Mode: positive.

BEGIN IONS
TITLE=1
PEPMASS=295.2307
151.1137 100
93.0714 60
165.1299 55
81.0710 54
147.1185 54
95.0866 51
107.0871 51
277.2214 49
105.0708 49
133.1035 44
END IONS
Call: Unassigned. Retention time: 4.6 min.

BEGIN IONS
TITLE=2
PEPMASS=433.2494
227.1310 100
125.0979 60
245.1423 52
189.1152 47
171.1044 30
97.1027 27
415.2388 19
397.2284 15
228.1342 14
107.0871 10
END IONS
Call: Likely magnesium adduct ion: MgC18H39N3O5S+. (p = 0.54). Retention time: 4.8 min.

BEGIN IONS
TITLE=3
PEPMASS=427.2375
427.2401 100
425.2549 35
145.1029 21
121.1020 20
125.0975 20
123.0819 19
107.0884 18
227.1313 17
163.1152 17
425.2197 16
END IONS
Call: Small ions: 121.1020 C9H13+. Retention time: 5.0 min.

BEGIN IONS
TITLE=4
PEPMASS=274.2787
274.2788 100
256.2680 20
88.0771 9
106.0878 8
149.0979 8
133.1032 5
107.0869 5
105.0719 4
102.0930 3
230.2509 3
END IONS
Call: Losses from the precursor: H2O to 256.2680. Retention time: 5.2 min.

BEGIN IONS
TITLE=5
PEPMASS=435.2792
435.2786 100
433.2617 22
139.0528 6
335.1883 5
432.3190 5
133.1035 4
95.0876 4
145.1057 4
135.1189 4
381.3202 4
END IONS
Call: No confident match or formula. Retention time: 5.2 min.

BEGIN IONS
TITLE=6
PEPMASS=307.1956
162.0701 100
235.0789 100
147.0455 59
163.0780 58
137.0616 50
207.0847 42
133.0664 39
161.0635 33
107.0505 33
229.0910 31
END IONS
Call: Not annotated. Retention time: 5.3 min.

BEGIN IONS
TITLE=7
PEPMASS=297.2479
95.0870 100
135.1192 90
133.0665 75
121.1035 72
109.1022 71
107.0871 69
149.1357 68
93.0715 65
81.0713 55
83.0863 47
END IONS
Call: Small ions: 83.0863 C6H11+. Retention time: 5.4 min.

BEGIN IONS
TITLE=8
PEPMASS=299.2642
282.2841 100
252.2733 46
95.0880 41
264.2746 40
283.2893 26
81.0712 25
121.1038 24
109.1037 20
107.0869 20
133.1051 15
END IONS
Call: Unassigned. Retention time: 6.0 min.

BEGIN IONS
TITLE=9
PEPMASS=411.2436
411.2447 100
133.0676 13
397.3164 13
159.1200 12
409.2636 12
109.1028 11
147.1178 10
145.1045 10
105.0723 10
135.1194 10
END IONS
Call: Small ions: 147.1178 C11H15+. Retention time: 6.0 min.

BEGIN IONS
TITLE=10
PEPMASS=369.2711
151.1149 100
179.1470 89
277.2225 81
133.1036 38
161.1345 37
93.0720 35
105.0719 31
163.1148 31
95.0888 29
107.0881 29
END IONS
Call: No annotation. Retention time: 6.2 min.

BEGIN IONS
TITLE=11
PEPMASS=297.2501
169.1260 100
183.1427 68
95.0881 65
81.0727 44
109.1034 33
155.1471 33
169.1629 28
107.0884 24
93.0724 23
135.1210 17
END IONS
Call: Unassigned. Retention time: 7.0 min.

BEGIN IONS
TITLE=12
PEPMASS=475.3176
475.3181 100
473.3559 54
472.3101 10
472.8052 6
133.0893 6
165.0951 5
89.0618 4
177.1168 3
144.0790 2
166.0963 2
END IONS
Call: Tentative composition C27H43N2O5+. The call may need more than this one scan. Retention time: 7.1 min.

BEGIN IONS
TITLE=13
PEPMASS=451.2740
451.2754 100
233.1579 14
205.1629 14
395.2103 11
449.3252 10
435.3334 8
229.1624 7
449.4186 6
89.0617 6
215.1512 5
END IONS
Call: Losses from the precursor: C4H8 to 395.2103. Retention time: 7.7 min.

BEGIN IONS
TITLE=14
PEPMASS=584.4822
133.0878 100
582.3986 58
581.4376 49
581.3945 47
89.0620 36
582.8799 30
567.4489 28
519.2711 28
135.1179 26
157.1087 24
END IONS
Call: Small ions: 157.1087 C6H13N4O+. Retention time: 8.0 min.

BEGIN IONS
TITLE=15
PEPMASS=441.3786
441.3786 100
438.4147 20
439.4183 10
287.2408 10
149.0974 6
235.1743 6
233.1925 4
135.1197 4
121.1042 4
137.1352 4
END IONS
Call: Unassigned. Retention time: 8.9 min.

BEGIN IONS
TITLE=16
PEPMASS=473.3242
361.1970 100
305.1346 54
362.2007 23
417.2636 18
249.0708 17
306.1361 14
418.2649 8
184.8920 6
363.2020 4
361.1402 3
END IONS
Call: Ranked ion formulas (unconfirmed): C24H45N2O7+ (score 0.11, explains 51%). Retention time: 9.2 min.

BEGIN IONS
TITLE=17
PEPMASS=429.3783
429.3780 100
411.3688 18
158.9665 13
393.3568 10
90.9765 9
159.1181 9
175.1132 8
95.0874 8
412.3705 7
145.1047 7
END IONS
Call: Losses from the precursor: H2O to 411.3688, 2 H2O to 393.3568. Retention time: 9.4 min.

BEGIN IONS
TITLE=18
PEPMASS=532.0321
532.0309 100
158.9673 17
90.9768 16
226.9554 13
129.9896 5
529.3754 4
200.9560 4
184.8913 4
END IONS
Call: Reads as inorganic or metal-containing ion. (p = 0.80). Retention time: 9.6 min.

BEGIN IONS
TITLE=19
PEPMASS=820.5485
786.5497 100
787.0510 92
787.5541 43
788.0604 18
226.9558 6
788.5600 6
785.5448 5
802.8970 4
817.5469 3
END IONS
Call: Composition C44H80NNaO9P+; not identified further. This scan alone may not settle the call. Retention time: 9.6 min.

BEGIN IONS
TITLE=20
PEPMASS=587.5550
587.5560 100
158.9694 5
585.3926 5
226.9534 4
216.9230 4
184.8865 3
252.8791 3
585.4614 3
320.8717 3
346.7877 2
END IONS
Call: Reads as inorganic or metal-containing ion. (p = 0.65). Retention time: 9.7 min.

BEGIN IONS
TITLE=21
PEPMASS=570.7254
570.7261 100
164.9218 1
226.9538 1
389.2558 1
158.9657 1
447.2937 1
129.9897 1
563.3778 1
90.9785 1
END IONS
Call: Reads as inorganic or metal-containing ion. This scan alone may not settle the call. (p = 0.78). Retention time: 10.0 min.

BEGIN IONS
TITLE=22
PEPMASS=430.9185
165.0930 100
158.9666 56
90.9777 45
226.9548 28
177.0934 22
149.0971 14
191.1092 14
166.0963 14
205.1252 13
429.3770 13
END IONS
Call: Likely salt cluster ion: C6O6F9Na4+. (p = 0.85). Retention time: 10.1 min.

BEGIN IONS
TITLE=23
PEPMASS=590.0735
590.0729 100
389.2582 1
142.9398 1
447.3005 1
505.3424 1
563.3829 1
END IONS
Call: Reads as inorganic or metal-containing ion. This scan alone may not settle the call. (p = 0.78). Retention time: 10.2 min.

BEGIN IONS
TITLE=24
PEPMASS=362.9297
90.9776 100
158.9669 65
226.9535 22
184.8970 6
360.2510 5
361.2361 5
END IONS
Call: Reads as inorganic or metal-containing ion. (p = 0.80). Retention time: 10.6 min.

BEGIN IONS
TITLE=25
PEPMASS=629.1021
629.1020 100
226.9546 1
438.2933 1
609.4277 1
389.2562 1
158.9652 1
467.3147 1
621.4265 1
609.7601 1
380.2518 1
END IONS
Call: Reads as inorganic or metal-containing ion. This scan alone may not settle the call. (p = 0.78). Retention time: 10.6 min.

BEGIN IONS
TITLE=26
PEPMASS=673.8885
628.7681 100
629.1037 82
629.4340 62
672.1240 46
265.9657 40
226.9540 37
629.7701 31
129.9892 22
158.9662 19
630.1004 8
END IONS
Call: Reads as inorganic or metal-containing ion. This scan alone may not settle the call. (p = 0.78). Retention time: 10.7 min.

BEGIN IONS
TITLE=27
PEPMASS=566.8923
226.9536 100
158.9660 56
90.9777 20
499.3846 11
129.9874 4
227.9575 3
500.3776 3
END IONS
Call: Reads as inorganic or metal-containing ion. (p = 0.80). Retention time: 10.8 min.

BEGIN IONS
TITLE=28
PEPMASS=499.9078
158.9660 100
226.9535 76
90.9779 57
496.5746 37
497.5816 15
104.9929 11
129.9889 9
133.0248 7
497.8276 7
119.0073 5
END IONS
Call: Reads as inorganic or metal-containing ion. (p = 0.80). Retention time: 10.9 min.

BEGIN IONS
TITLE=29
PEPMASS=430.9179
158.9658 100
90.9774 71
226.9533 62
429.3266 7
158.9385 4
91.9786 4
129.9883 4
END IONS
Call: Likely salt cluster ion: C6H6O12Na7+. (p = 0.84). Retention time: 11.0 min.

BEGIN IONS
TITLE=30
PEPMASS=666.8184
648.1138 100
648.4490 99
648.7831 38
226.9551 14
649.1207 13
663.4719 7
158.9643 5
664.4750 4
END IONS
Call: Reads as inorganic or metal-containing ion. This scan alone may not settle the call. (p = 0.72). Retention time: 11.0 min.

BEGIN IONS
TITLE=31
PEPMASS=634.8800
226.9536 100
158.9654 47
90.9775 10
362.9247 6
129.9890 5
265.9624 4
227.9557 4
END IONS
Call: Reads as inorganic or metal-containing ion. (p = 0.80). Retention time: 11.1 min.

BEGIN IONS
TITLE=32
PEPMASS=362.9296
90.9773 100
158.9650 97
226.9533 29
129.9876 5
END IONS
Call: Reads as inorganic or metal-containing ion. (p = 0.80). Retention time: 11.1 min.

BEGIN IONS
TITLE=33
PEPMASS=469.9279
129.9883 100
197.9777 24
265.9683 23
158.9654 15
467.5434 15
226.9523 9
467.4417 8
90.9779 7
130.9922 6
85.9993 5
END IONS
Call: Reads as inorganic or metal-containing ion. (p = 0.80). Retention time: 11.2 min.

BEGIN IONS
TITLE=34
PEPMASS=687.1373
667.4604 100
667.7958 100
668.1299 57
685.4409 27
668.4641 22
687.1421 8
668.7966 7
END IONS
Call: Reads as inorganic or metal-containing ion. This scan alone may not settle the call. (p = 0.72). Retention time: 11.3 min.

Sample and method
Organism or sample type: Mus musculus
Acquired on: impact
Preparation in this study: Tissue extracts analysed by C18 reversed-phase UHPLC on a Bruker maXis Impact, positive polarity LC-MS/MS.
Treatment: Trichomonas colonization
Material: vagina
Method: C18 RP-UHPLC positive maXis Impact
